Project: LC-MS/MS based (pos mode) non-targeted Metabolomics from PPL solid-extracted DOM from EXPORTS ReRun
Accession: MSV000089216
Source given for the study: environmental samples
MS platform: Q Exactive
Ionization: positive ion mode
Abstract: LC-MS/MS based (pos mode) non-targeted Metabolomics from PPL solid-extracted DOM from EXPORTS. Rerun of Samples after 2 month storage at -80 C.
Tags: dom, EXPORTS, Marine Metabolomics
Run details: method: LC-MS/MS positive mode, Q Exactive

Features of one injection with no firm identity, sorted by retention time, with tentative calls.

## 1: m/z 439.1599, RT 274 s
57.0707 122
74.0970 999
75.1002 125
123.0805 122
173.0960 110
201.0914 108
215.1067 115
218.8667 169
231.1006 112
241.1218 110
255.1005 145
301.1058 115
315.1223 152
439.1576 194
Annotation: Ion formula probably C21H27O10+. This scan alone may not settle the call.

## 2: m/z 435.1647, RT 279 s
73.0288 170 (C3H5O2+)
74.0971 828
80.0548 218
83.0494 170 (C5H7O+)
89.0602 999 (C4H9O2+)
102.0678 161
109.0648 208 (C7H9O+)
133.0857 335 (C6H13O3+)
183.1169 120 (C14H15+)
227.1057 139
239.1064 117 (C16H15O2+ (loss of C6H12O7))
253.1207 157
271.0966 136 (C16H15O4+ (loss of C6H12O5))
299.1268 133
Annotation: Ion formula probably C22H27O9+.

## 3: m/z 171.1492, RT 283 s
55.0549 107 (C4H7+ (loss of C5H12N2O))
72.0450 890 (C3H6NO+ (loss of C6H13N))
83.0861 262 (C6H11+ (loss of C3H8N2O))
89.0715 999 (C3H9N2O+ (loss of C6H10))
128.0627 35
143.0858 79
156.0937 79
171.1492 879 (C9H19N2O+ (precursor))
Annotation: Ion C9H19N2O+, likely [M+H]+ of C9H18N2O; structure open.
Possible structures for C9H18N2O [M+H]+ (probability): 3-Cyclohexyl-1,1-dimethylurea, CN(C)C(=O)NC1CCCCC1 (14%); none of these (86%)

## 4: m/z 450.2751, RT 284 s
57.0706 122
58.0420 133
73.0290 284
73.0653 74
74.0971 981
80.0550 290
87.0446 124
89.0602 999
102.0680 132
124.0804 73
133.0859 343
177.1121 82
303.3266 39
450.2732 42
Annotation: By mass alone: 133.0859 C6H13O3+, 89.0602 C4H9O2+, 87.0446 C4H7O2+, 74.0971 C4H12N+, 73.0653 C4H9O+, 73.0290 C3H5O2+. Possible markers: 133.0859 (polyethylene glycol unit), 89.0602 (polyethylene glycol unit).

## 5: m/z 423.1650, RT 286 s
74.0971 999
81.0342 229 (C5H5O+)
83.0498 197 (C5H7O+)
185.0961 185 (C13H13O+)
197.0965 186 (C14H13O+)
199.1120 191 (C14H15O+)
201.0911 198 (C13H13O2+)
211.1124 201 (C15H15O+)
257.1181 195 (C16H17O3+ (loss of C5H10O6))
271.0962 177 (C16H15O4+ (loss of C5H12O5))
285.1127 187 (C17H17O4+ (loss of C4H10O5))
299.1278 245 (C18H19O4+ (loss of C3H8O5))
313.1451 220 (C19H21O4+ (loss of C2H6O5))
359.1508 196 (C20H23O6+ (loss of CH2O2 + H2O))
Annotation: Ion formula probably C21H27O9+.
Possible structures for C21H26O9 [M+H]+ (probability): CC(=O)OCC12C(C=C(C)C(=O)C1OC(C)=O)OC1C(OC(C)=O)CC2(C)C12CO2 (15%); none of these (85%)

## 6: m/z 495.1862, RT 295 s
57.0705 148 (C4H9+)
69.0341 93 (C4H5O+)
73.0290 373 (C3H5O2+)
74.0971 821
80.0549 169
87.0446 142 (C4H7O2+)
89.0602 999 (C4H9O2+)
90.0638 100
93.0703 95 (C7H9+)
102.0678 125
133.0860 338 (C6H13O3+)
163.0750 95 (C10H11O2+)
173.0962 93 (C12H13O+)
219.2545 193
Annotation: Ion formula probably C24H31O11+.

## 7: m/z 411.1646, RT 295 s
74.0970 999
83.0499 131 (C5H7O+)
161.0960 127 (C11H13O+)
171.1169 133 (C13H15+)
173.0962 164 (C12H13O+)
189.0911 189 (C12H13O2+)
201.0917 133 (C13H13O2+)
227.1068 183 (C15H15O2+ (loss of C5H12O7))
229.1222 153 (C15H17O2+ (loss of C5H10O7))
241.1227 148 (C16H17O2+ (loss of C4H10O7))
255.1014 148
273.1120 168 (C16H17O4+ (loss of C4H10O5))
287.1271 166
333.1331 137 (C18H21O6+ (loss of C2H6O3))
Annotation: Ion C20H27O9+, likely [M+H]+ of C20H26O9; structure open.

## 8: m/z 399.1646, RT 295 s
74.0971 999
109.0648 113 (C7H9O+)
123.0807 125 (C8H11O+)
133.1015 108 (C10H13+)
143.0858 129 (C11H11+)
157.1010 110 (C12H13+)
159.0802 107 (C11H11O+)
173.0963 147 (C12H13O+)
175.0755 130 (C11H11O2+)
177.0903 120
187.1121 115 (C13H15O+)
189.0907 135 (C12H13O2+)
203.1060 124
215.1065 153 (C14H15O2+ (loss of C5H12O7))
Annotation: Ion formula probably C19H27O9+. Another ion of the same compound would help confirm this.
